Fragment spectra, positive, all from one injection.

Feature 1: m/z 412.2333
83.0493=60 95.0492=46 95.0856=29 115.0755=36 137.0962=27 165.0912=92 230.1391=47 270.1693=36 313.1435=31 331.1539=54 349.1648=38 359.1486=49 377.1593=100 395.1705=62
Best ion formula, uncertain: C21H34NO7+. RT = 6.1 min.
Annotated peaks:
349.1648 = C19H25O6+ (C2H9NO lost)
331.1539 = C19H23O5+ (C2H11NO2 lost)
313.1435 = C19H21O4+ (C2H13NO3 lost)
270.1693 = C14H24NO4+
230.1391 = C11H20NO4+
165.0912 = C10H13O2+
137.0962 = C9H13O+
115.0755 = C6H11O2+
95.0856 = C7H11+
95.0492 = C6H7O+
83.0493 = C5H7O+

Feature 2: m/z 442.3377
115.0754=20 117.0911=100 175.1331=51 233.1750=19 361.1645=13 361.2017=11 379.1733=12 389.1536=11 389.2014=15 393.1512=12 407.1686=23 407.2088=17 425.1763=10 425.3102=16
Tentatively PPG (7), CC(O)COC(C)COC(C)COC(C)COC(C)COC(C)COC(C)CO or a related isomer (C21H44O8, [M+NH4]+). Class: Organooxygen compounds. A better scan would help confirm this. RT = 7.0 min.
Annotated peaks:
425.3102 = C21H45O8+ (NH3 lost)
233.1750 = C12H25O4+
175.1331 = C9H19O3+
117.0911 = C6H13O2+
115.0754 = C6H11O2+
Ranked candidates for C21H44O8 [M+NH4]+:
PPG (7), CC(O)COC(C)COC(C)COC(C)COC(C)COC(C)COC(C)CO 0.23
OCCCOCCCOCCCOCCCOCCCOCCCOCCCO 0.05
other 0.72

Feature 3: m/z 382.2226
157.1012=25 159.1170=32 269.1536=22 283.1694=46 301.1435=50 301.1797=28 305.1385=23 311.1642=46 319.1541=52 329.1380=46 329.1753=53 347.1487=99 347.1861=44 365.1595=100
C20H32NO6+; most likely C20H28O6 as [M+NH4]+. No structure assigned. RT = 6.1 min.
Annotated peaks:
347.1861 = C20H27O5+ (H2O + NH3 lost)
329.1753 = C20H25O4+ (2 H2O + NH3 lost)
319.1541 = C18H23O5+ (C2H9NO lost)
311.1642 = C20H23O3+ (H9NO3 lost)
305.1385 = C17H21O5+ (C3H11NO lost)
301.1797 = C19H25O3+ (CH7NO3 lost)
301.1435 = C18H21O4+ (C2H11NO2 lost)
283.1694 = C19H23O2+ (CH9NO4 lost)
269.1536 = C18H21O2+
159.1170 = C12H15+
157.1012 = C12H13+

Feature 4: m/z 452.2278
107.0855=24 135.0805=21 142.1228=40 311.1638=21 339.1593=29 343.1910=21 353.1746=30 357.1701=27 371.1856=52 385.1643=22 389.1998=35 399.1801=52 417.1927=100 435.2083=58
Composition C23H34NO8+; not identified further. RT = 6.9 min.
Annotated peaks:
399.1801 = C23H27O6+ (2 H2O + NH3 lost)
385.1643 = C22H25O6+ (CH9NO2 lost)
371.1856 = C22H27O5+ (CH7NO3 lost)
357.1701 = C21H25O5+ (C2H9NO3 lost)
353.1746 = C22H25O4+ (CH9NO4 lost)
343.1910 = C21H27O4+
339.1593 = C21H23O4+
311.1638 = C20H23O3+
135.0805 = C9H11O+
107.0855 = C8H11+

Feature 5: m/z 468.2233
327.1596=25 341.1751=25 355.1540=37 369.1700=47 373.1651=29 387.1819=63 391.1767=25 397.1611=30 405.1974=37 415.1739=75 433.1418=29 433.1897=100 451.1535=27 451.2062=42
C23H34NO9+; most likely C23H30O9 as [M+NH4]+. No structure assigned. RT = 6.2 min.
Annotated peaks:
391.1767 = C21H27O7+ (C2H7NO2 lost)
373.1651 = C21H25O6+ (C2H9NO3 lost)
369.1700 = C22H25O5+ (CH9NO4 lost)
355.1540 = C21H23O5+
341.1751 = C21H25O4+
327.1596 = C20H23O4+

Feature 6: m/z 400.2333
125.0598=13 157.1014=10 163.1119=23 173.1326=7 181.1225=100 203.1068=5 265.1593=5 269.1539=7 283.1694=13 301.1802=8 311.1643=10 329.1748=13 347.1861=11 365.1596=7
C20H34NO7+; most likely C20H30O7 as [M+NH4]+. No structure assigned. A better scan would help confirm this. RT = 6.3 min.
Annotated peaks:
347.1861 = C20H27O5+ (2 H2O + NH3 lost)
329.1748 = C20H25O4+ (H9NO3 lost)
311.1643 = C20H23O3+ (H11NO4 lost)
301.1802 = C19H25O3+ (CH9NO4 lost)
283.1694 = C19H23O2+
269.1539 = C18H21O2+
265.1593 = C19H21O+
203.1068 = C13H15O2+
181.1225 = C11H17O2+
173.1326 = C13H17+
163.1119 = C11H15O+
157.1014 = C12H13+
125.0598 = C7H9O2+

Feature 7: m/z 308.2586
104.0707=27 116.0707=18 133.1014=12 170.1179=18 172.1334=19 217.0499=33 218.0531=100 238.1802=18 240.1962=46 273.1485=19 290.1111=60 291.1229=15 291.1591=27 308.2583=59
Best ion formula, uncertain: C19H34NO2+. A better scan would help confirm this. RT = 6.6 min

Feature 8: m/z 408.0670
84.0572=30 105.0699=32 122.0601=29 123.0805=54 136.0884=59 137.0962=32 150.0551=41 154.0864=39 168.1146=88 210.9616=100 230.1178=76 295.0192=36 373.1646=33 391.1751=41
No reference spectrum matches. Formula: undetermined. Small ions: 154.0864 C8H12NO2+, 137.0962 C9H13O+, 123.0805 C8H11O+, 122.0601 C7H8NO+, 105.0699 C8H9+. RT = 7.0 min

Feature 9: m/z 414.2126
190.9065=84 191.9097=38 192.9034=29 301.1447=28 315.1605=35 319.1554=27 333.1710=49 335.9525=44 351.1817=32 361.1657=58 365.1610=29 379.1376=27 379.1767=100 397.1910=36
C20H32NO8+; most likely C20H28O8 as [M+NH4]+. No structure assigned. RT = 6.4 min

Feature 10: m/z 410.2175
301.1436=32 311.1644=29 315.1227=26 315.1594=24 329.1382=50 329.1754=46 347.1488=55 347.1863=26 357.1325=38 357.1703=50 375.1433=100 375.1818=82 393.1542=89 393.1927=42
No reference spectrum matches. Formula: undetermined. RT = 6.0 min

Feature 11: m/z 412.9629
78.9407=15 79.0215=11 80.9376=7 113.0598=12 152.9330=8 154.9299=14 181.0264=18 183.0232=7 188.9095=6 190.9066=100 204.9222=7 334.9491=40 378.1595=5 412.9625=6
Likely inorganic or metal-containing ion. RT = 6.4 min

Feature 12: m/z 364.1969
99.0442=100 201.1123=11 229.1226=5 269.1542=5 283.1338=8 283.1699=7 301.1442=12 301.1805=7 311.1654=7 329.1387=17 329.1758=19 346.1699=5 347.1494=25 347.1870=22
Best ion formula, uncertain: C16H30NO8+. RT = 6.6 min.
Annotated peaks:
229.1226 = C15H17O2+
201.1123 = C10H17O4+
99.0442 = C5H7O2+

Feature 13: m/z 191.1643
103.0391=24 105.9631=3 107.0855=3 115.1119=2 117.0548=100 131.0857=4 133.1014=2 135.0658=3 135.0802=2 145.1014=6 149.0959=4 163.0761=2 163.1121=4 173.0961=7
Best ion formula, uncertain: C10H23O3+. A better scan would help confirm this. Some main peaks are unassigned, so the spectrum may be mixed. RT = 6.8 min

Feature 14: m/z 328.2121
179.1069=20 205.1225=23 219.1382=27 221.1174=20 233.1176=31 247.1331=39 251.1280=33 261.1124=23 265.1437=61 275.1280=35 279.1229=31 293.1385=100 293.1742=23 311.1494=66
C17H30NO5+; most likely C17H26O5 as [M+NH4]+. No structure assigned. RT = 6.5 min.
Annotated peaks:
293.1742 = C17H25O4+ (H2O + NH3 lost)
265.1437 = C15H21O4+ (C2H9NO lost)
251.1280 = C14H19O4+ (C3H11NO lost)
247.1331 = C15H19O3+ (C2H11NO2 lost)
233.1176 = C14H17O3+ (C3H13NO2 lost)
219.1382 = C14H19O2+
179.1069 = C11H15O2+

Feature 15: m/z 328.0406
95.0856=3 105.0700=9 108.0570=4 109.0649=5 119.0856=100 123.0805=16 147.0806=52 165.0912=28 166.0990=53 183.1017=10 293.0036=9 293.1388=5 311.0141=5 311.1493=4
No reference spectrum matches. Candidate ion formulas, none certain: C14H15ClNO4S+ (86% of fragment height). Small ions: 123.0805 C8H11O+, 119.0856 C9H11+, 105.0700 C8H9+. RT = 6.8 min

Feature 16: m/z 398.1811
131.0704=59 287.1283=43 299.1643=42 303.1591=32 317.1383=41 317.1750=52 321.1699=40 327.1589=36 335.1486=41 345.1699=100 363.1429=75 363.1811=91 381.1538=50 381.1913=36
C19H28NO8+; most likely C19H24O8 as [M+NH4]+. No structure assigned. RT = 6.4 min.
Annotated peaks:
381.1538 = C19H25O8+ (NH3 lost)
335.1486 = C18H23O6+ (CH5NO2 lost)
321.1699 = C18H25O5+ (CH3NO3 lost)
317.1383 = C18H21O5+ (CH7NO3 lost)
303.1591 = C18H23O4+ (CH5NO4 lost)
287.1283 = C17H19O4+
131.0704 = C6H11O3+

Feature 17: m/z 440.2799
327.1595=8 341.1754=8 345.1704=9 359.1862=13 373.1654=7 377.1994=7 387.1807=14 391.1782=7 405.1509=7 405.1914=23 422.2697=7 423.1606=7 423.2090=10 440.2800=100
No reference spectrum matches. Formula: undetermined. Neutral losses: H2O to 422.2697. RT = 7.1 min

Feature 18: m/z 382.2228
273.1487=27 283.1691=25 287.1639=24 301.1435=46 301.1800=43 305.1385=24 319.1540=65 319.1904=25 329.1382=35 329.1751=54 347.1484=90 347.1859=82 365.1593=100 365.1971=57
C20H32NO6+; most likely C20H28O6 as [M+NH4]+. No structure assigned. RT = 6.7 min.
Annotated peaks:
365.1971 = C20H29O6+ (NH3 lost)
347.1859 = C20H27O5+ (H2O + NH3 lost)
329.1751 = C20H25O4+ (2 H2O + NH3 lost)
319.1904 = C19H27O4+ (CH5NO2 lost)
319.1540 = C18H23O5+ (C2H9NO lost)
305.1385 = C17H21O5+ (C3H11NO lost)
301.1800 = C19H25O3+ (CH7NO3 lost)
301.1435 = C18H21O4+ (C2H11NO2 lost)
287.1639 = C18H23O3+ (C2H9NO3 lost)
283.1691 = C19H23O2+ (CH9NO4 lost)
273.1487 = C17H21O3+

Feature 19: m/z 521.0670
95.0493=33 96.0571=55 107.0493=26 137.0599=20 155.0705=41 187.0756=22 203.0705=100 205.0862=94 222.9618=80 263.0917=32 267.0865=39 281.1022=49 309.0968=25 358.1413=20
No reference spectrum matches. Formula: undetermined. Small ions: 155.0705 C8H11O3+, 137.0599 C8H9O2+, 107.0493 C7H7O+, 95.0493 C6H7O+. RT = 6.3 min

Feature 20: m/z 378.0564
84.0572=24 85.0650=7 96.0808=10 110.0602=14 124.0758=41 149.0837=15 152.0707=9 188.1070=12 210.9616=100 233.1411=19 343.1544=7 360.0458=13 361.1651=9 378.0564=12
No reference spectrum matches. Candidate ion formulas, none certain: C18H17ClNO4S+ (83% of fragment height). Neutral losses: H2O to 360.0458. Small ions: 152.0707 C8H10NO2+, 124.0758 C7H10NO+, 110.0602 C6H8NO+, 96.0808 C6H10N+, 85.0650 C5H9O+. RT = 6.3 min

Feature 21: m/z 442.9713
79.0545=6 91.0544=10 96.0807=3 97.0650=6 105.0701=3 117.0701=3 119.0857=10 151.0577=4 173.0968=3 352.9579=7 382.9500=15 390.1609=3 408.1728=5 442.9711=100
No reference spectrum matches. Formula: undetermined. Neutral losses: C2H4O2 to 382.9500. Small ions: 119.0857 C9H11+, 117.0701 C9H9+, 105.0701 C8H9+, 97.0650 C6H9O+, 96.0807 C6H10N+, 91.0544 C7H7+, 79.0545 C6H7+. Possible markers: 91.0544 (benzyl or tropylium). RT = 6.1 min

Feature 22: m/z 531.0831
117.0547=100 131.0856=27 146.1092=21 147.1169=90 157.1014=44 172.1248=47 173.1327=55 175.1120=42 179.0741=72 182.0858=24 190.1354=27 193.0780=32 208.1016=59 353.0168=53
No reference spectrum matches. Formula: undetermined. Small ions: 173.1327 C13H17+, 157.1014 C12H13+, 147.1169 C11H15+, 131.0856 C10H11+, 117.0547 C5H9O3+. RT = 6.4 min

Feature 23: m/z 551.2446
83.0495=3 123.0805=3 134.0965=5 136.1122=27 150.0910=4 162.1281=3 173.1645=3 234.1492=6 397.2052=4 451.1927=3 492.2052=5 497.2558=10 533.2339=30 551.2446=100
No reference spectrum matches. Formula: undetermined. Neutral losses: H2O to 533.2339. Small ions: 173.1645 C9H21N2O+, 162.1281 C11H16N+, 136.1122 C9H14N+, 134.0965 C9H12N+, 123.0805 C8H11O+, 83.0495 C5H7O+. RT = 7.1 min

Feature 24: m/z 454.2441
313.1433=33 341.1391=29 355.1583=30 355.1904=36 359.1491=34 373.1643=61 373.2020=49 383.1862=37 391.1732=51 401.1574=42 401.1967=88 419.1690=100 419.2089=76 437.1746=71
C23H36NO8+; most likely C23H32O8 as [M+NH4]+. No structure assigned. RT = 6.7 min.
Annotated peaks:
401.1967 = C23H29O6+ (2 H2O + NH3 lost)
383.1862 = C23H27O5+ (H9NO3 lost)
373.2020 = C22H29O5+ (CH7NO3 lost)
373.1643 = C21H25O6+ (C2H11NO2 lost)
359.1491 = C20H23O6+ (C3H13NO2 lost)
355.1904 = C22H27O4+ (CH9NO4 lost)
341.1391 = C20H21O5+

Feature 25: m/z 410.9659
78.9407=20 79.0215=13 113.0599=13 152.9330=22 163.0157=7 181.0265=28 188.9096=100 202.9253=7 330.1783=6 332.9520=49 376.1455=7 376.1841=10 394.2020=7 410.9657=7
Likely inorganic or metal-containing ion. RT = 6.4 min

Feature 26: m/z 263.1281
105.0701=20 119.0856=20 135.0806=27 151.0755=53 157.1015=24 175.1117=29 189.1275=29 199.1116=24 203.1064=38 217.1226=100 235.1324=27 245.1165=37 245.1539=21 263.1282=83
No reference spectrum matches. Formula: undetermined. Neutral losses: H2O to 245.1165, CH2O2 to 217.1226, C2H4O2 to 203.1064, C2H2O3 to 189.1275. Small ions: 157.1015 C12H13+, 151.0755 C9H11O2+, 135.0806 C9H11O+, 119.0856 C9H11+, 105.0701 C8H9+. RT = 6.2 min

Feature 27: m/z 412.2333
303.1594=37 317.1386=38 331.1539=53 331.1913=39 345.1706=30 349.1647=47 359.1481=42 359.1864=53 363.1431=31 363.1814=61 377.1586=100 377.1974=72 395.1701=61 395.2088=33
C21H34NO7+; most likely C21H30O7 as [M+NH4]+. No structure assigned. RT = 6.8 min.
Annotated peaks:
363.1814 = C20H27O6+ (CH7NO lost)
359.1864 = C21H27O5+ (2 H2O + NH3 lost)
349.1647 = C19H25O6+ (C2H9NO lost)
345.1706 = C20H25O5+ (CH9NO2 lost)
331.1913 = C20H27O4+ (CH7NO3 lost)
331.1539 = C19H23O5+ (C2H11NO2 lost)
317.1386 = C18H21O5+ (C3H13NO2 lost)
303.1594 = C18H23O4+

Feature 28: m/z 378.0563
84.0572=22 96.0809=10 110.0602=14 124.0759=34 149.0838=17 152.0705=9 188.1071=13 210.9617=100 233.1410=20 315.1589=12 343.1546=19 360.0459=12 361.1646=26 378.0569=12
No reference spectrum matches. Candidate ion formulas, none certain: C18H17ClNO4S+ (67% of fragment height). Neutral losses: H2O to 360.0459. Small ions: 152.0705 C8H10NO2+, 124.0759 C7H10NO+, 110.0602 C6H8NO+, 96.0809 C6H10N+. RT = 6.7 min

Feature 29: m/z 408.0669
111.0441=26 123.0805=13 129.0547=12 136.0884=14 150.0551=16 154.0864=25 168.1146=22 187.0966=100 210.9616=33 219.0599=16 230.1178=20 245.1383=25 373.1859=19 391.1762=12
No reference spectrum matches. Candidate ion formulas, none certain: C19H19ClNO5S+ (80% of fragment height). Small ions: 154.0864 C8H12NO2+, 129.0547 C6H9O3+, 123.0805 C8H11O+, 111.0441 C6H7O2+. RT = 6.6 min

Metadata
Source given for the study: Ocean Environmental Samples
Instrument: Q Exactive
Study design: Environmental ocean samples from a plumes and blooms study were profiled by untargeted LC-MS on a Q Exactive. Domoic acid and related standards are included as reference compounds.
Method: Q Exactive LC-MS
Study: 220420 PlumesBlooms EnvMetabOrbi
